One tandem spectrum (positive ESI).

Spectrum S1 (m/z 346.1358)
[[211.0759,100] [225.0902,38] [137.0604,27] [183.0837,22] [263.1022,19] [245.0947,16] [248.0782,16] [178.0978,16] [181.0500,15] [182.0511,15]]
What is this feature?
Ion C19H21O6+, likely [M+H]+ of C19H20O6; structure open. What was isolated is the M+1 isotope of that ion. Confidence 0.76. tR 2.7 min.

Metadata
Organism: Homo sapiens
Acquired on: maXis
Time: lab visit
Side: Left
Material: hand skin swab
Extract: methanol 100%
Treatment: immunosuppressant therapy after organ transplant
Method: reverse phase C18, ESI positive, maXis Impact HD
Clinical group: transplant recipients, chronic illness
Data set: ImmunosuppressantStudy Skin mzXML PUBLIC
